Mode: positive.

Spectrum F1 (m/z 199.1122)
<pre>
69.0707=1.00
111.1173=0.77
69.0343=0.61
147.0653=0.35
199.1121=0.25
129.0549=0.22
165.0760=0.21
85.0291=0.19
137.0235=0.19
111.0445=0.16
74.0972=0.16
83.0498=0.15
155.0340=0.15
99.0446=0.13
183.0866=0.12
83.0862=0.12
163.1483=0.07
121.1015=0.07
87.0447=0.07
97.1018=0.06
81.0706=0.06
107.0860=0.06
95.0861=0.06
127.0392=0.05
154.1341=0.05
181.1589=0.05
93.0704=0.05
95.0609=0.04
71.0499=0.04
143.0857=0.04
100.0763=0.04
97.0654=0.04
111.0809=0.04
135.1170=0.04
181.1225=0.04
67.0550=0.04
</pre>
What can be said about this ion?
By mass alone: 121.1015 C9H13+, 107.0860 C8H11+, 81.0706 C6H9+, 74.0972 C4H12N+, 69.0343 C4H5O+. No formula scored well. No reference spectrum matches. RT 5.6 min.

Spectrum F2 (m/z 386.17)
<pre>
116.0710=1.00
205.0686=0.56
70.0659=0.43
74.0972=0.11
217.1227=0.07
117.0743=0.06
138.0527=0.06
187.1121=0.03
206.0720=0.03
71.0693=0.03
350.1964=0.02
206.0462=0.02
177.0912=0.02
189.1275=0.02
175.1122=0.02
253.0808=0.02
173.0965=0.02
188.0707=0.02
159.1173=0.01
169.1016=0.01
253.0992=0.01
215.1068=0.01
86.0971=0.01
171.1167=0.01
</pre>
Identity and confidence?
By mass alone: 116.0710 C5H10NO2+, 74.0972 C4H12N+, 70.0659 C4H8N+. No formula scored well. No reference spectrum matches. RT 5.6 min.

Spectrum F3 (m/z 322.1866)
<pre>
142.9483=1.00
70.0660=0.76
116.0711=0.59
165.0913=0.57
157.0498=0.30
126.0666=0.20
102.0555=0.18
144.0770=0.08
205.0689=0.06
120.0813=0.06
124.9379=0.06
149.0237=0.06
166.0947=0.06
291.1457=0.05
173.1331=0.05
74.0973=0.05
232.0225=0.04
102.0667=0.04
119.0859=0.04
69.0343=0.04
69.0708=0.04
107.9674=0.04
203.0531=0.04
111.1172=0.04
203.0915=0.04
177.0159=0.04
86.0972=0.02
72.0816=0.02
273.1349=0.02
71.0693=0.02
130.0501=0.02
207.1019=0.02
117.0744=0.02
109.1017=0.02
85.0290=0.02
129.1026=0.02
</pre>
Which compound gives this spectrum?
By mass alone: 144.0770 C5H10N3O2+, 126.0666 C5H8N3O+, 120.0813 C8H10N+, 116.0711 C5H10NO2+, 102.0555 C4H8NO2+, 70.0660 C4H8N+. No formula scored well. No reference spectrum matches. RT 5.6 min.

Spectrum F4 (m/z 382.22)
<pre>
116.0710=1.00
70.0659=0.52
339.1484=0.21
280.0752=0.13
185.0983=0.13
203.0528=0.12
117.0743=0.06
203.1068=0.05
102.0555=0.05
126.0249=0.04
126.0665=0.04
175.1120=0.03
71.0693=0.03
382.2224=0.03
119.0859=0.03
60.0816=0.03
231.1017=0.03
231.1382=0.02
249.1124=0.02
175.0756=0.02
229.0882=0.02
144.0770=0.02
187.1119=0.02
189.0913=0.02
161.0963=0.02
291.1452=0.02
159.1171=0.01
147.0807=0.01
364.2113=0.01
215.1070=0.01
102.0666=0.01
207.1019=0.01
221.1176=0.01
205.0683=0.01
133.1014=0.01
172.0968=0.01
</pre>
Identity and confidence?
By mass alone: 116.0710 C5H10NO2+, 70.0659 C4H8N+. No formula scored well. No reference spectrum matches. RT 5.6 min.

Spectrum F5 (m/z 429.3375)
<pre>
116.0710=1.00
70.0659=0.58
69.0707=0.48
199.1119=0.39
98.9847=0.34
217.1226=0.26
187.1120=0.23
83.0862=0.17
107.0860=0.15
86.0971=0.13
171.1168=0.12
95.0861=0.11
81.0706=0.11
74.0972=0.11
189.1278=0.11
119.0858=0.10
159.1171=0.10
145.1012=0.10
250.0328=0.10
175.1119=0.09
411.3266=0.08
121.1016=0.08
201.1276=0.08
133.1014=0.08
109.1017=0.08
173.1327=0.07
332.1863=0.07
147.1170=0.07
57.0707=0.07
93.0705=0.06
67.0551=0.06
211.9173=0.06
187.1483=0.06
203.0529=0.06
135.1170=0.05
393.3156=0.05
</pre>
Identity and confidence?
By mass alone: 171.1168 C13H15+, 159.1171 C12H15+, 147.1170 C11H15+, 145.1012 C11H13+, 133.1014 C10H13+, 121.1016 C9H13+, 119.0858 C9H11+, 116.0710 C5H10NO2+, 109.1017 C8H13+, 107.0860 C8H11+, 95.0861 C7H11+, 93.0705 C7H9+, 86.0971 C5H12N+, 83.0862 C6H11+, 81.0706 C6H9+, 74.0972 C4H12N+, 70.0659 C4H8N+, 69.0707 C5H9+, 67.0551 C5H7+, 57.0707 C4H9+. No formula scored well. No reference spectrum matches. RT 5.7 min.

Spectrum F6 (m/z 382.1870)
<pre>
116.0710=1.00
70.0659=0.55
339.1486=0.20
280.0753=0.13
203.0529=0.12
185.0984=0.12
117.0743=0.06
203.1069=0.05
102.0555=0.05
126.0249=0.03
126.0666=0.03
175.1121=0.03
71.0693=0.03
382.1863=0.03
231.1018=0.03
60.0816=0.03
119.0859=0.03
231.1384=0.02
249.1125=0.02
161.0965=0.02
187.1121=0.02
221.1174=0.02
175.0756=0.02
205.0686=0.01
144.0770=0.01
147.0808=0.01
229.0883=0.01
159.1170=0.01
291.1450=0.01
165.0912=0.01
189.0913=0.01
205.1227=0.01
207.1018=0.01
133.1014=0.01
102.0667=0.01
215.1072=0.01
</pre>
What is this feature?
By mass alone: 116.0710 C5H10NO2+, 70.0659 C4H8N+. No formula scored well. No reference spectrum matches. RT 5.6 min.

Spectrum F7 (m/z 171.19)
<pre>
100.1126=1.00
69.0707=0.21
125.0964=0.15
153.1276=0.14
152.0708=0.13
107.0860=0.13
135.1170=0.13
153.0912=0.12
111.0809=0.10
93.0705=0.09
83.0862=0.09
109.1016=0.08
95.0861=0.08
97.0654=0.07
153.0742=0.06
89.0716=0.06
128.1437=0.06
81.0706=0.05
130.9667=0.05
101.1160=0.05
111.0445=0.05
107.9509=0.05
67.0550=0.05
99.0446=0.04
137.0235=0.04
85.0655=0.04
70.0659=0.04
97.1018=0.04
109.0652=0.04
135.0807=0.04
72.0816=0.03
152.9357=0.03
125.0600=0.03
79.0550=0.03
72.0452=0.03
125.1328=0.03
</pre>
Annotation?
No formula scored well. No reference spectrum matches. RT 5.8 min.

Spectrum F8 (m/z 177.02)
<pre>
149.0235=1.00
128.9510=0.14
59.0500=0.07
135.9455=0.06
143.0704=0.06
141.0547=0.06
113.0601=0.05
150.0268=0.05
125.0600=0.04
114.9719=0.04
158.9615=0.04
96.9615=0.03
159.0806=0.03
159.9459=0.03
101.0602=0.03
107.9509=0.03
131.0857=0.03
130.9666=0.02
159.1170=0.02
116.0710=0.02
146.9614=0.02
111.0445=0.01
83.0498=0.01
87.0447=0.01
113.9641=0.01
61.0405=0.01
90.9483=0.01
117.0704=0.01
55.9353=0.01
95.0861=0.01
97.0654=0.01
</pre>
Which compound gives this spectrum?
By mass alone: 113.0601 C6H9O2+. No formula scored well. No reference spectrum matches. RT 5.7 min.

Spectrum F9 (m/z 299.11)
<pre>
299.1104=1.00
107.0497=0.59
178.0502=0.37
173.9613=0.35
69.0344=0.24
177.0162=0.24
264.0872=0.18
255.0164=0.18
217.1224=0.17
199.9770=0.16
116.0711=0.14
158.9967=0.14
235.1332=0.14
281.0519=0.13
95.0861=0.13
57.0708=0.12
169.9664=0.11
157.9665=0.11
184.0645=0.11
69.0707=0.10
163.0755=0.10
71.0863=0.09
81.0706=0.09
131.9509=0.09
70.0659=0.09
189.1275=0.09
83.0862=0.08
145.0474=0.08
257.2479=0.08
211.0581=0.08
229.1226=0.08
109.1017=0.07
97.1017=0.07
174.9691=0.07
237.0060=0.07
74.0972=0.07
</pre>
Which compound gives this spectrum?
By mass alone: 116.0711 C5H10NO2+, 109.1017 C8H13+, 107.0497 C7H7O+, 97.1017 C7H13+, 95.0861 C7H11+, 83.0862 C6H11+, 81.0706 C6H9+, 74.0972 C4H12N+, 71.0863 C5H11+, 70.0659 C4H8N+, 69.0707 C5H9+, 69.0344 C4H5O+, 57.0708 C4H9+. No formula scored well. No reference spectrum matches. RT 5.8 min.

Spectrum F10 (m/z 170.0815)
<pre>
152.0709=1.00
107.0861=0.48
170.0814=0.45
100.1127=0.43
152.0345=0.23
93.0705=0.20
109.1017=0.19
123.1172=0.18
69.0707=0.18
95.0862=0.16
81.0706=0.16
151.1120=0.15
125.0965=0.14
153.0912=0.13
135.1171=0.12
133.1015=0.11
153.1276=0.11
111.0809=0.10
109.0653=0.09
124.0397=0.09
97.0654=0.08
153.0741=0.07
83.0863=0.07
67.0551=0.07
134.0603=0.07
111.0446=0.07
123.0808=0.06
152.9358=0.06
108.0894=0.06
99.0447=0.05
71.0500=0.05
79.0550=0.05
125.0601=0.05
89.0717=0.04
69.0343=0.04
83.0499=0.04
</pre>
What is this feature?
By mass alone: 124.0397 C6H6NO2+, 123.0808 C8H11O+, 111.0809 C7H11O+, 111.0446 C6H7O2+, 109.0653 C7H9O+, 107.0861 C8H11+, 99.0447 C5H7O2+, 97.0654 C6H9O+, 95.0862 C7H11+, 93.0705 C7H9+, 83.0863 C6H11+, 81.0706 C6H9+, 69.0707 C5H9+, 67.0551 C5H7+. No formula scored well. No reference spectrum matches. RT 5.7 min.

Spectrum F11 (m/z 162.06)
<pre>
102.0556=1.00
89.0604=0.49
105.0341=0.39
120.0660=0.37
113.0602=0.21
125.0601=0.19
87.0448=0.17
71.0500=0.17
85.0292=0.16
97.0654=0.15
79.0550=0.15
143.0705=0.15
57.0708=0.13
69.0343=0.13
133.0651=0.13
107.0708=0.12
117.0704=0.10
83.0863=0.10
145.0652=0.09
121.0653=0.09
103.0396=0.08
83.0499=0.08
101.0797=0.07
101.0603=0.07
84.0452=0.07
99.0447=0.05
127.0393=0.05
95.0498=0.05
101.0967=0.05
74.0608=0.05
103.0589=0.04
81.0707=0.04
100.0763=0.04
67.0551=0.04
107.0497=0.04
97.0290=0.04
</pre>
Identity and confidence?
By mass alone: 113.0602 C6H9O2+, 102.0556 C4H8NO2+, 101.0603 C5H9O2+, 99.0447 C5H7O2+, 97.0654 C6H9O+, 89.0604 C4H9O2+, 87.0448 C4H7O2+, 85.0292 C4H5O2+, 84.0452 C4H6NO+, 83.0863 C6H11+, 83.0499 C5H7O+, 71.0500 C4H7O+, 69.0343 C4H5O+, 57.0708 C4H9+. No formula scored well. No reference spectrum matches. RT 5.6 min.

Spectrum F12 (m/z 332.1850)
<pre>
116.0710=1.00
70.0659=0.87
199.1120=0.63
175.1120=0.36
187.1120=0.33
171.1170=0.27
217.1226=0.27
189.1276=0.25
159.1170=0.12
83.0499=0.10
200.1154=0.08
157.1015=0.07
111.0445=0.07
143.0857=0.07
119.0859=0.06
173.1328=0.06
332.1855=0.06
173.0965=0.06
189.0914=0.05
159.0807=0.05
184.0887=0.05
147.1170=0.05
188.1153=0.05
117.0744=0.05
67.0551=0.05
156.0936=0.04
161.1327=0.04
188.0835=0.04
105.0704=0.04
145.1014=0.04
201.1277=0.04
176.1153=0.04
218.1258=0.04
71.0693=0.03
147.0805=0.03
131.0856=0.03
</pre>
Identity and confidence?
By mass alone: 171.1170 C13H15+, 159.1170 C12H15+, 157.1015 C12H13+, 143.0857 C11H11+, 119.0859 C9H11+, 116.0710 C5H10NO2+, 111.0445 C6H7O2+, 83.0499 C5H7O+, 70.0659 C4H8N+. No formula scored well. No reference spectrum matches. RT 5.8 min.

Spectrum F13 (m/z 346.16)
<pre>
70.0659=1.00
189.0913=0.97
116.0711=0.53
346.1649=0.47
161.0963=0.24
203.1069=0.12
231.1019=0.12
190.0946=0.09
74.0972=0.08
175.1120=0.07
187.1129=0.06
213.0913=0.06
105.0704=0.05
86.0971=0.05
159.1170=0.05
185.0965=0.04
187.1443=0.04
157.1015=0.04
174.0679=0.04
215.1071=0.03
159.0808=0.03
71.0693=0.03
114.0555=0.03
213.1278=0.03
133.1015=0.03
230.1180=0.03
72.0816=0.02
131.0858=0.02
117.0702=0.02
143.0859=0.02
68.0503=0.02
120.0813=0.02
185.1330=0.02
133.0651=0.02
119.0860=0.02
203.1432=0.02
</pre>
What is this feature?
By mass alone: 116.0711 C5H10NO2+, 105.0704 C8H9+, 74.0972 C4H12N+, 70.0659 C4H8N+. No formula scored well. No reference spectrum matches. RT 5.6 min.

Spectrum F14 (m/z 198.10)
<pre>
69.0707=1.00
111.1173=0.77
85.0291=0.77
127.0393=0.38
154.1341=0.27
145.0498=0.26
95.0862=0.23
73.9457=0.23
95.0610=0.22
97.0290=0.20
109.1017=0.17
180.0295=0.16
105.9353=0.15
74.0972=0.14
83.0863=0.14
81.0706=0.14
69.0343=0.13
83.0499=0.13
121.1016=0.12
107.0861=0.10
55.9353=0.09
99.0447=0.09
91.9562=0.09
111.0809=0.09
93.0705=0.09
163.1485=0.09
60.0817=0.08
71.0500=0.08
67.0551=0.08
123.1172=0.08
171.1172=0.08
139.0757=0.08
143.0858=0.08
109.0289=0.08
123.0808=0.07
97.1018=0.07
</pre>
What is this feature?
By mass alone: 123.0808 C8H11O+, 121.1016 C9H13+, 107.0861 C8H11+, 95.0862 C7H11+, 95.0610 C5H7N2+, 93.0705 C7H9+, 81.0706 C6H9+, 74.0972 C4H12N+, 69.0707 C5H9+, 67.0551 C5H7+, 60.0817 C3H10N+. No formula scored well. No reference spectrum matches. RT 5.6 min.

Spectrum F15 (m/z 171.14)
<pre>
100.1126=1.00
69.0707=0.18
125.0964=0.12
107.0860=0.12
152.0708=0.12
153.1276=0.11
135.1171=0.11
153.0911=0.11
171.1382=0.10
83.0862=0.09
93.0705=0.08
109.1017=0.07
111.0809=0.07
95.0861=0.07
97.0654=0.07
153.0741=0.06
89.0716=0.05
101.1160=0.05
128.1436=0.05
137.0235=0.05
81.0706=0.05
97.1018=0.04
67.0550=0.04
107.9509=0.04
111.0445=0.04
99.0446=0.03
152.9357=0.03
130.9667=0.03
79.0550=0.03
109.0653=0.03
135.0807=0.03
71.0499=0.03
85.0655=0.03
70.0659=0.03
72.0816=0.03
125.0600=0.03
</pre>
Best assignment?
By mass alone: 111.0809 C7H11O+, 109.1017 C8H13+, 97.0654 C6H9O+, 95.0861 C7H11+, 83.0862 C6H11+, 69.0707 C5H9+. No formula scored well. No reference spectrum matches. RT 5.8 min.

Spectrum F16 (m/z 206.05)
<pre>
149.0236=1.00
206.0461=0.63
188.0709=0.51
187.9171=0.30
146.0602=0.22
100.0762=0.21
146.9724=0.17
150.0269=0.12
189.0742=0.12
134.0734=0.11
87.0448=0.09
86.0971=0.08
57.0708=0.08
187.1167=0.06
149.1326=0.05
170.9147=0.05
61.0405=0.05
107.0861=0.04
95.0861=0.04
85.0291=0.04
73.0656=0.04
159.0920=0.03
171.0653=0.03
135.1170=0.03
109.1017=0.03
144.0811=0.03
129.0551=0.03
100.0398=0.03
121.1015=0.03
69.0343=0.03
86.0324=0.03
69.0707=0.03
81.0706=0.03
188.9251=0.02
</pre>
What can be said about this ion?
By mass alone: 100.0762 C5H10NO+, 87.0448 C4H7O2+, 86.0971 C5H12N+, 57.0708 C4H9+. No formula scored well. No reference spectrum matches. RT 5.7 min.

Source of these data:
Organism: Aspergillus aculeatus
Mass spectrometer: Q Exactive
Study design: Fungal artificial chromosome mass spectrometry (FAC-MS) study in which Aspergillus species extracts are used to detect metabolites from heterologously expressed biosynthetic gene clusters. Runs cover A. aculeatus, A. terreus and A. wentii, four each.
Title: FAC-MS A terreus
MassIVE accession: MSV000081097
